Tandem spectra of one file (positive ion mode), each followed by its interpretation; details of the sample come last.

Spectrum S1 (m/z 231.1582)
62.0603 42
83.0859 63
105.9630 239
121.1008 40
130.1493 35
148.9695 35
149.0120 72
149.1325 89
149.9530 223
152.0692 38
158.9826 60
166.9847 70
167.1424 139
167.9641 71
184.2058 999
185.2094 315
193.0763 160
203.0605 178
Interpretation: C12H23O4+; most likely C12H22O4 as [M+H]+. No structure assigned. Some main peaks are unassigned, so the spectrum may be mixed. Eluted at 303 s.

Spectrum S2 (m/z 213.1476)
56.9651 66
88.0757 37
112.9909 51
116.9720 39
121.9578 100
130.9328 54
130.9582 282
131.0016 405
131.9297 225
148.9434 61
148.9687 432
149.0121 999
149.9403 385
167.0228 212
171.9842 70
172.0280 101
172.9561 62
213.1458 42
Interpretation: Ion formula C12H21O3+; adduct and structure open. A better scan would help confirm this. Some main peaks are unassigned, so the spectrum may be mixed. Eluted at 303 s.

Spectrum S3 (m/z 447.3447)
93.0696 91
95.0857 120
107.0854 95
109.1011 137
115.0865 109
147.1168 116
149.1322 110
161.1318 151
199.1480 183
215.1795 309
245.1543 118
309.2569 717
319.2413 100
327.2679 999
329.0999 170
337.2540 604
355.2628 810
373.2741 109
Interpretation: Ion formula C28H47O4+; adduct and structure open. Eluted at 303 s.

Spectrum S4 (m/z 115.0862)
56.0498 30 C3H6N+ (C2H5NO lost)
58.0654 212 C3H8N+ (C2H3NO lost)
87.0916 138 C4H11N2+ (CO lost)
115.0865 999 C5H11N2O+ precursor
Interpretation: [M+H]+ of C5H10N2O; best candidate, uncertain: 1,3-Dimethyl-2-imidazolidinone, CN1CCN(C)C1=O. Eluted at 304 s.
Chance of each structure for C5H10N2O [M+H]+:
- 1,3-Dimethyl-2-imidazolidinone, CN1CCN(C)C1=O: 0.68
- 1-methylpiperazin-2-one, CN1CCNCC1=O: 0.07
- none of these: 0.25

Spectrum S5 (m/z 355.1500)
81.0697 19 C6H9+
84.9596 10
86.0963 22
91.0539 9
107.0853 11 C8H11+
121.1011 11 C9H13+
135.1166 8
145.1011 11 C11H13+
185.0208 242 C9H6NaO3+
193.1197 100 C10H18NaO2+
194.1276 38
199.0387 63 C12H7O3+
215.0334 49 C12H7O4+
217.0495 148 C12H9O4+
235.0600 9
308.8990 53
309.9002 9
355.1509 999 C19H24NaO5+ precursor
Interpretation: [M+Na]+ of C19H24O5; best candidate, uncertain: Marmin, CC(=CCOc1ccc2ccc(=O)oc2c1)CCC(O)C(C)(C)O. Eluted at 305 s.
Chance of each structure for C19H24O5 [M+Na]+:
- Marmin, CC(=CCOc1ccc2ccc(=O)oc2c1)CCC(O)C(C)(C)O: 0.60
- none of these: 0.40

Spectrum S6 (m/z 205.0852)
87.0441 13
113.9637 70
121.9578 116
123.9547 24
131.0857 16
131.9742 27
139.9683 17
139.9821 14
145.0076 45
159.0804 999 C11H11O+ (CH2O2 lost)
163.0175 129
164.0213 14
181.0283 69
187.0755 127 C12H11O2+ (H2O lost)
193.1158 13
205.0858 874 C12H13O3+ precursor
Interpretation: C12H13O3+; most likely C12H12O3 as [M+H]+. No structure assigned. Eluted at 305 s.
Chance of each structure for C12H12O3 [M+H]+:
- Cc1ccc2c(CC(=O)O)coc2c1C: 0.15
- none of these: 0.85

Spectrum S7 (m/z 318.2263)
81.0701 70 C6H9+
95.0855 105 C7H11+
106.0861 17
109.1010 88 C8H13+
119.0855 18
121.1010 42 C9H13+
123.1169 44 C9H15+
129.0909 999 C7H13O2+
135.1167 60 C10H15+
139.0755 205 C8H11O2+
153.0910 138 C9H13O2+
189.1127 19
201.1637 234 C15H21+
219.1742 162 C15H23O+ (CH9NO4 lost)
237.1848 382 C15H25O2+ (CH7NO3 lost)
247.1685 104 C16H23O2+ (H9NO3 lost)
265.1797 258 C16H25O3+ (2 H2O + NH3 lost)
283.1913 42 C16H27O4+ (H2O + NH3 lost)
Interpretation: Ion formula probably C16H32NO5+. Eluted at 309 s.

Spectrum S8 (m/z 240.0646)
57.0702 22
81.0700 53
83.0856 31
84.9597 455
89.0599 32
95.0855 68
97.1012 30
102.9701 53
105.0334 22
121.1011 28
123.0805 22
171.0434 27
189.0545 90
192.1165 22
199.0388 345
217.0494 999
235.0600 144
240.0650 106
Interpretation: Probably not a sample metabolite as such: calcium adduct ion, CaC8H14N3O3+. Eluted at 311 s.

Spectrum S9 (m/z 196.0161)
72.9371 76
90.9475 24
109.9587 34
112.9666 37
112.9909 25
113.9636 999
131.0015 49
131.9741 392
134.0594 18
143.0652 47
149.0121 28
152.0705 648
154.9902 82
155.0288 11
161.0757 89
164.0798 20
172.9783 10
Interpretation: Probably not a sample metabolite as such: iron adduct ion, FeC6H10N3O+. Eluted at 312 s.

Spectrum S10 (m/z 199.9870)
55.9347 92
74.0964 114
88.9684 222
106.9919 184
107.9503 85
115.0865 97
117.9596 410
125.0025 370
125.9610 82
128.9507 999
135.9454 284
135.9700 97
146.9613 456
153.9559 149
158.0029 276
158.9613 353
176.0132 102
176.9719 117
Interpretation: Probably not a sample metabolite as such: iron adduct ion, FeC5H8N2O3+. Eluted at 313 s.

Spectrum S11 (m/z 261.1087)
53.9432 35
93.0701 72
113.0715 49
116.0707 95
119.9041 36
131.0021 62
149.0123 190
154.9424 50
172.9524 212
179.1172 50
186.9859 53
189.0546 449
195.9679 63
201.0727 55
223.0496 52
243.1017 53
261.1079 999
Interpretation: Small ions: 116.0707 C5H10NO2+, 113.0715 C5H9N2O+, 93.0701 C7H9+. No formula scored well. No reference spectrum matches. Eluted at 313 s.

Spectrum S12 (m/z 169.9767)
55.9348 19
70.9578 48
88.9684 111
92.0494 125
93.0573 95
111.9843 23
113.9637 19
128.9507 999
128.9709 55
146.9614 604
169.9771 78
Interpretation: Likely inorganic or metal-containing ion. Eluted at 315 s.

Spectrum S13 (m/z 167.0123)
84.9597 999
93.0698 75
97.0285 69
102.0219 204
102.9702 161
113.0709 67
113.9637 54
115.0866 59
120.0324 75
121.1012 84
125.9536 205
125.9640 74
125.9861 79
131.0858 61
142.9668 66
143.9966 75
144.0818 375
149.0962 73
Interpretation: Probably not a sample metabolite as such: calcium adduct ion, CaC5H7N2O2+. Eluted at 316 s.

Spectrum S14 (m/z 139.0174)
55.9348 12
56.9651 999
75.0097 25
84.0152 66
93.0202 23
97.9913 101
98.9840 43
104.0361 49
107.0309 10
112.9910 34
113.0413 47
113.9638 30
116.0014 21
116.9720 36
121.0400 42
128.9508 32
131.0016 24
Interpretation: Probably not a sample metabolite as such: calcium adduct ion, CaC4H7N2O+. Eluted at 320 s.

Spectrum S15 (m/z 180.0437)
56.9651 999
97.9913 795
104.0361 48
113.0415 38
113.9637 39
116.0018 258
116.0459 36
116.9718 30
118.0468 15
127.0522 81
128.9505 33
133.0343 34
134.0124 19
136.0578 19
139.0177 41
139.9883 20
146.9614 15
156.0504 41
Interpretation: Probably not a sample metabolite as such: calcium adduct ion, CaC6H10N3O+. Eluted at 320 s.

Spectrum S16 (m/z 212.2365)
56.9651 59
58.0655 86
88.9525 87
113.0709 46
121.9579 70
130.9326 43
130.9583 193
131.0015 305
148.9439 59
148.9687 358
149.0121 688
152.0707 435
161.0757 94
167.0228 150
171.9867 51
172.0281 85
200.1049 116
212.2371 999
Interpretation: Small ions: 58.0655 C3H8N+. No formula scored well. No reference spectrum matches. Eluted at 321 s.

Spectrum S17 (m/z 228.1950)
57.0702 263 C4H9+
67.0544 106 C5H7+
69.0699 102 C5H9+
71.0855 176 C5H11+
81.0699 177 C6H9+
83.0855 220 C6H11+
95.0855 476 C7H11+
97.1012 174 C7H13+
109.1012 320 C8H13+
113.9637 170
163.9404 144
164.9845 141
175.1481 362 C13H19+ (2 H2O + NH3 lost)
181.9506 122
186.2216 999
187.0166 116
187.2249 288
193.1586 115 C13H21O+ (H2O + NH3 lost)
Interpretation: Ion formula C13H26NO2+; adduct and structure open. Eluted at 323 s.

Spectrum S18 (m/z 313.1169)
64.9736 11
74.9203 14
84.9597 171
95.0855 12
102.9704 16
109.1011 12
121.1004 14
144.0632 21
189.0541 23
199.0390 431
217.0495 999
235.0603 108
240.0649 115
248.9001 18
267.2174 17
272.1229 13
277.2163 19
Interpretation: Tentative formulas, best first: C17H17N2O4+ (score 0.88, explains 56%). The first would be C17H16N2O4 as [M+H]+. Assuming C17H17N2O4+: assigned ions: 240.0649 C14H10NO3+, 217.0495 C12H9O4+, 199.0390 C12H7O3+. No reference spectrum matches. Eluted at 323 s.

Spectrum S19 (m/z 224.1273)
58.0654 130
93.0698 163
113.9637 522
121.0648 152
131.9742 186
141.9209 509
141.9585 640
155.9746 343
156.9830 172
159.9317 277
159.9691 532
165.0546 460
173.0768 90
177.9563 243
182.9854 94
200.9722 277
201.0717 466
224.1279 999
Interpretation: Ion formula probably C12H18NO3+. This spectrum alone may not be enough to confirm it. Some main peaks are unassigned, so the spectrum may be mixed. Eluted at 326 s.

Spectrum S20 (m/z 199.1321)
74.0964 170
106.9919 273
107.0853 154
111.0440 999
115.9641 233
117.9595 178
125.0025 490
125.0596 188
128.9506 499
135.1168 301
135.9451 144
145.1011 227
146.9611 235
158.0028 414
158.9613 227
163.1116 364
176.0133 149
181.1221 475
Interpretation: C11H19O3+; most likely C11H18O3 as [M+H]+. No structure assigned. Eluted at 327 s.

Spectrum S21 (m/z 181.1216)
55.0545 54 C4H7+
56.9651 257
57.0702 53 C4H9+
93.0698 57 C7H9+ (C4H8O2 lost)
95.0854 88 C7H11+ (C4H6O2 lost)
97.9913 206
107.0855 152 C8H11+ (C3H6O2 lost)
111.0440 551 C6H7O2+ (C5H10 lost)
116.0019 37
116.9718 329
125.0596 144 C7H9O2+ (C4H8 lost)
135.0804 111 C9H11O+ (C2H6O lost)
135.1167 230 C10H15+ (CH2O2 lost)
139.0753 36 C8H11O2+ (C3H6 lost)
139.9878 190
145.1010 138 C11H13+ (2 H2O lost)
163.1116 225 C11H15O+ (H2O lost)
181.1221 999 C11H17O2+ precursor
Interpretation: C11H17O2+; most likely C11H16O2 as [M+H]+. No structure assigned. Eluted at 328 s.

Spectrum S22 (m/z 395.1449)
70.0654 14
81.0310 17
83.0852 12
108.0544 16
111.0418 19
125.0573 284 C5H10NaO2+
126.0652 210
135.0780 190 C7H12NaO+
158.0550 22
169.0262 19
176.1172 49
179.1040 22
193.1197 264 C10H18NaO2+
194.1276 999
224.0075 259
225.0155 511 C11H6NaO4+
226.1169 38
395.1460 942 C21H24NaO6+ precursor
Interpretation: Ion formula C21H24NaO6+; adduct and structure open. Likely class: Coumarins and derivatives. Eluted at 329 s.

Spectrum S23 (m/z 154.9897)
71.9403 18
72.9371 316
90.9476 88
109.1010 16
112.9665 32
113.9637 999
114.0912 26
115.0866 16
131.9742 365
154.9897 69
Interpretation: Likely inorganic or metal-containing ion. Eluted at 331 s.

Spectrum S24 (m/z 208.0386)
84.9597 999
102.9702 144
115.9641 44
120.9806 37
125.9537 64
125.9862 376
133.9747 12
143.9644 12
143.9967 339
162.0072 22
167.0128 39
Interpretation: Probably not a sample metabolite as such: calcium adduct ion, CaC7H10N3O2+. Eluted at 332 s.

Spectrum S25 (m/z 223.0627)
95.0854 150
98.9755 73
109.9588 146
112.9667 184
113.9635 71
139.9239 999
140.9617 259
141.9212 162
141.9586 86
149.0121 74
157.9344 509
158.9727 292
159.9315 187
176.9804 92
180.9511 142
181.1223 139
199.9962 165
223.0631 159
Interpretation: Likely inorganic or metal-containing ion. A better scan would help confirm this. Eluted at 333 s.

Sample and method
Organism: Pan troglodytes
MS platform: Q Exactive
This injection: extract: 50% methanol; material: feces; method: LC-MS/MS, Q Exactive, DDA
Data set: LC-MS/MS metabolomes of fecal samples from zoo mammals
